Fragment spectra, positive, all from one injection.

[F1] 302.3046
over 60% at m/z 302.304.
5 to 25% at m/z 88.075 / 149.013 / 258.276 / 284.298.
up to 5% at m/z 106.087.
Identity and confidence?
Likely formula C18H39NO2 ([M+H]+, ion C18H40NO2+). Retention time: 386 s.

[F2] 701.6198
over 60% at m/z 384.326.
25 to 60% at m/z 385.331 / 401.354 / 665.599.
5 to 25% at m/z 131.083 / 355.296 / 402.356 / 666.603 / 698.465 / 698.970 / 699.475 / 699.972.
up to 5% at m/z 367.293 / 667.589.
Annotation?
Tentative composition C44H81N2O4+. Likely class: Fatty Acyls. Retention time: 575 s.
Chance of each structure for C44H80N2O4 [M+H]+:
CCCCCCC(O)CCCCCCCCCCC(=O)NCc1cccc(CNC(=O)CCCCCCCCCCC(O)CCCCCC)c1 0.28
CCCCCCC(O)CCCCCCCCCCC(=O)NCc1ccc(CNC(=O)CCCCCCCCCCC(O)CCCCCC)cc1 0.17
CCCCCCCC(O)CCCCCCCCCC(=O)NCc1cccc(CNC(=O)CCCCCCCCCC(O)CCCCCCC)c1 0.03
something else 0.52
Assigned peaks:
666.603 C44H78N2O2+•
665.599 C44H77N2O2+ (2 H2O lost)
384.326 C26H42NO+
367.293 C21H39N2O3+
355.296 C20H39N2O3+

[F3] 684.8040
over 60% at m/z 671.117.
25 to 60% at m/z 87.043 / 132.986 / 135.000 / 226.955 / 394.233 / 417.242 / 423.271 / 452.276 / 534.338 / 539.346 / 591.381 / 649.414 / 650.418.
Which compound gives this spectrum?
By mass alone: 87.043 C4H7O2+. Formula: undetermined. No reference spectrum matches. Retention time: 715 s.

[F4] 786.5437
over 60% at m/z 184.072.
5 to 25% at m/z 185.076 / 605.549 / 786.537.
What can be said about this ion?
Tentative composition C46H77NO7P+. This ion alone may not settle the call. Retention time: 608 s.
Assigned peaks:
786.537 C46H77NO7P+ (precursor)
605.549 C39H73O4+
184.072 C5H15NO4P+

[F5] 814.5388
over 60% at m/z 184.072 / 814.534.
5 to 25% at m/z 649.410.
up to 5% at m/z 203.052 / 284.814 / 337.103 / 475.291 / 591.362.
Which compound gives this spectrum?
Tentative composition C47H77NO8P+. Likely class: Glycerophospholipids. This scan alone may not settle the call. Retention time: 636 s.
Assigned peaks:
814.534 C47H77NO8P+ (precursor)
337.103 C13H22O8P+
184.072 C5H15NO4P+

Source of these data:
MS platform: maXis
Run type: blank
Method: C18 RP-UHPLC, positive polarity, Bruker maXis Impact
Project: GFOP - Food - Plate5 meat
Accession: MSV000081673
